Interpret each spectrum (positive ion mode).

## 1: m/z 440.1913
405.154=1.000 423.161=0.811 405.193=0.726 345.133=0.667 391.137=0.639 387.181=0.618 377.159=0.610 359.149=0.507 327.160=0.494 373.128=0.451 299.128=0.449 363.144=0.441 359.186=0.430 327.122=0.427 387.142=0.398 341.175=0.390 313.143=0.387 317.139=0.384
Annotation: Likely formula C21H26O9 ([M+NH4]+, ion C21H30NO9+). It comes off at 383 s.

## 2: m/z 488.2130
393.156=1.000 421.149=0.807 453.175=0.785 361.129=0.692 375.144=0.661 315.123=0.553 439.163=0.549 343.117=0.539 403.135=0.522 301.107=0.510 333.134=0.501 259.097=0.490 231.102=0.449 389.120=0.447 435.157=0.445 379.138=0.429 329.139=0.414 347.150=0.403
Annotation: Likely formula C22H30O11 ([M+NH4]+, ion C22H34NO11+). It comes off at 383 s.

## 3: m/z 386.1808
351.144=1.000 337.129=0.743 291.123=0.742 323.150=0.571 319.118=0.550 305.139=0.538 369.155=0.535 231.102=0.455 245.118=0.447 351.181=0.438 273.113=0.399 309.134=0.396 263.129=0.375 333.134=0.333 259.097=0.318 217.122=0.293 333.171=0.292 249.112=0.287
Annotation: Likely formula C18H24O8 ([M+NH4]+, ion C18H28NO8+). Estimated probability 0.99. It comes off at 385 s.
Peaks:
217.122: C14H17O2+
245.118: C15H17O3+
249.112: C14H17O4+
259.097: C15H15O4+
263.129: C15H19O4+
273.113: C16H17O4+
291.123: C16H19O5+
305.139: C17H21O5+
309.134: C16H21O6+
319.118: C17H19O6+
323.150: C17H23O6+
333.134: C18H21O6+
337.129: C17H21O7+
369.155: C18H25O8+

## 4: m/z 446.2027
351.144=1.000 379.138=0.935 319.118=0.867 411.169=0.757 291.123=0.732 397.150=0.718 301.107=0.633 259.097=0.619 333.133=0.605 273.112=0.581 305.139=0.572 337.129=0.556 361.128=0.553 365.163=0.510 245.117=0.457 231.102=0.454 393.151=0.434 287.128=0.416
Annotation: Likely formula C20H28O10 ([M+NH4]+, ion C20H32NO10+). It comes off at 385 s.

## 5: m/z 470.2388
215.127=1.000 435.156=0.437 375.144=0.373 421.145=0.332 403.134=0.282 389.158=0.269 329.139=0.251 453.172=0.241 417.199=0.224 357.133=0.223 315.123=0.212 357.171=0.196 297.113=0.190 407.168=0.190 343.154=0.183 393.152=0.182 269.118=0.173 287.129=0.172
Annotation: Composition C23H36NO9+; not identified further. This scan alone may not settle the call. Much of the strong signal is not assigned to this ion. It comes off at 389 s.

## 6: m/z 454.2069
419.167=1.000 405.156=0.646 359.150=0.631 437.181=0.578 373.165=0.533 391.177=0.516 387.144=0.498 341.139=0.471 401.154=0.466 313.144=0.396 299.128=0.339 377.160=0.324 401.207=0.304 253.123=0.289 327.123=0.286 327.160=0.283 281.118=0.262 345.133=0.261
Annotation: Likely formula C22H28O9 ([M+NH4]+, ion C22H32NO9+). Estimated probability 0.97. It comes off at 390 s.
Peaks:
313.144: C19H21O4+
327.123: C19H19O5+
327.160: C20H23O4+
341.139: C20H21O5+
359.150: C20H23O6+
373.165: C21H25O6+
377.160: C20H25O7+
391.177: C21H27O7+
405.156: C21H25O8+
437.181: C22H29O9+

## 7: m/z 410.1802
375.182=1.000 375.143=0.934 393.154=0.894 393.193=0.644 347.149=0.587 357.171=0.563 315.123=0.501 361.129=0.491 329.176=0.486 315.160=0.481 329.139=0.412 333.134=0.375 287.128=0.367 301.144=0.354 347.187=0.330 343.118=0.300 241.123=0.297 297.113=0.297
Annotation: Composition C20H28NO8+; not identified further. Estimated probability 0.99. It comes off at 390 s.
Peaks:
241.123: C16H17O2+
287.128: C17H19O4+
297.113: C18H17O4+
301.144: C18H21O4+
315.123: C18H19O5+
315.160: C19H23O4+
329.139: C19H21O5+
333.134: C18H21O6+
347.149: C19H23O6+
361.129: C19H21O7+

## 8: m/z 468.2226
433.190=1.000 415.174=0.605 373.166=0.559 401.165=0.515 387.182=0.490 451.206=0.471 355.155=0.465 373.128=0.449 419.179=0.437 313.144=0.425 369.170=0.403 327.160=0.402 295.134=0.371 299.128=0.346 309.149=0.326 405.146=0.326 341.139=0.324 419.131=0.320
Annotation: Composition C23H34NO9+; not identified further. It comes off at 395 s.

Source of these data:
Source given for the study: environmental samples
Instrument: Q Exactive
Setting: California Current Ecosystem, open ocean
Material: seawater dissolved organic matter
Extract: solid-phase extraction, PPL cartridge
Project: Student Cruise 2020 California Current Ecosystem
Keywords: DOM, Ocean, CCE
